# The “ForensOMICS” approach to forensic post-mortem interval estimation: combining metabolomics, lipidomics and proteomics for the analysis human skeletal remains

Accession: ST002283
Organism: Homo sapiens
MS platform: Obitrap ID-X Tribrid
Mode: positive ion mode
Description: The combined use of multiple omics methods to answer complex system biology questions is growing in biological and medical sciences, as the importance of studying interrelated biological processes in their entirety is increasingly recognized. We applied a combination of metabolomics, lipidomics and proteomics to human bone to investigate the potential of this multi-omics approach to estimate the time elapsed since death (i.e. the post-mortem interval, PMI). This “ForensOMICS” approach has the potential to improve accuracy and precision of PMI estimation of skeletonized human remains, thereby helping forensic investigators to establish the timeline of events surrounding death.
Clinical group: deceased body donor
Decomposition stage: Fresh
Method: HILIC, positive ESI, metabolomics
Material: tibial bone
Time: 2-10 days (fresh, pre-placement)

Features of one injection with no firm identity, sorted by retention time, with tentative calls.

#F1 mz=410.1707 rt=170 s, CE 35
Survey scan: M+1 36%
91.0538:17[C7H7+] 120.0802:100[C8H10N+] 130.0646:20[C9H8N+] 157.0754:13[C10H9N2+] 158.0597:5[C10H8NO+] 166.0856:32[C9H12NO2+] 175.0859:30[C10H11N2O+] 203.0807:46[C11H11N2O2+] 240.9407:4 245.0912:71[C13H13N2O3+] 313.1814:3
-> C22H24N3O5+; most likely C22H23N3O5 as [M+H]+. No structure assigned. (p = 0.81).
Ranked candidates for C22H23N3O5 [M+H]+: O=C(CC1NC(=O)C(Cc2ccccc2)NC1=O)NC(Cc1ccccc1)C(=O)O (in silico) (17%); not listed (83%)

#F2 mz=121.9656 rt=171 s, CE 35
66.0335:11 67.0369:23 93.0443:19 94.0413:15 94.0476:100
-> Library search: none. No confident formula. The spectrum may be mixed.

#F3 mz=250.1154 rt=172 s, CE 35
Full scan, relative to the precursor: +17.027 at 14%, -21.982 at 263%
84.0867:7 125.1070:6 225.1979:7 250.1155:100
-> Ion formula C10H17N3NaO3+; adduct and structure open. Another ion of the same compound would help confirm this.

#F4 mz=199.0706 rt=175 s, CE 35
51.0555:6 55.0539:12[C4H7+] 68.0491:24[C4H6N+] 69.0697:8[C5H9+] 72.0440:7[C3H6NO+] 72.0803:6 74.0960:100 83.0850:8[C6H11+] 86.0594:9[C4H8NO+] 86.0960:21 100.0752:28[C5H10NO+ (loss of C3HNO3)] 114.0544:64[C5H8NO2+ (loss of C3H3NO2)] 114.0908:15 142.0493:20[C6H8NO3+ (loss of C2H3NO)]
-> Ion formula C8H11N2O4+; adduct and structure open. (p = 0.98) The spectrum may be mixed.

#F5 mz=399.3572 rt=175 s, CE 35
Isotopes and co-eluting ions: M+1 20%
71.0851:2 296.2935:100[C19H38NO+]
-> C23H47N2O3+; most likely C23H46N2O3 as [M+H]+. No structure assigned. (p = 0.75).
Ranked candidates for C23H46N2O3 [M+H]+: pendecamaine, CCCCCCCCCCCCCCCC(=O)NCCC[N+](C)(C)CC(=O)[O-] (27%); not listed (73%)

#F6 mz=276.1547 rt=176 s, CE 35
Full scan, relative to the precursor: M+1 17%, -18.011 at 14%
64.0658:15 86.0597:34[C4H8NO+] 114.0545:100[C5H8NO2+] 142.0493:50[C6H8NO3+] 186.8268:15 199.1685:15 203.7795:14 231.0975:24
-> Best ion formula, uncertain: C11H22N3O5+. Class: Carboxylic acids and derivatives. (p = 0.64)

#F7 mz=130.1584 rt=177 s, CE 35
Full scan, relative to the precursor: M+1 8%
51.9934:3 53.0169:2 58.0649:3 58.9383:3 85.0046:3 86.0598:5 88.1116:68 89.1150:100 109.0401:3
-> Ion formula C8H20N+; adduct and structure open. Much of the strong signal is not assigned to this ion.

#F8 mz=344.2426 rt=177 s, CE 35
70.0649:12[C4H8N+] 76.0389:27[C2H6NO2+] 81.0694:18[C6H9+] 89.0592:100 95.0850:21[C7H11+] 107.0850:11[C8H11+] 109.1006:14[C8H13+] 121.1008:13[C9H13+] 133.0853:68 177.1115:14 233.1889:16[C16H25O+] 251.1999:28[C16H27O2+ (loss of C2H7NO3)] 326.2315:20[C18H32NO4+ (loss of H2O)] 327.2005:43
-> C18H34NO5+; most likely C18H33NO5 as [M+H]+. No structure assigned. (p = 0.87) The spectrum may be mixed.
Ranked candidates for C18H33NO5 [M+H]+: O=C(O)CNC(=O)CCCCCCCCC(=O)CCCCCCO (in silico) (18%); not listed (82%)
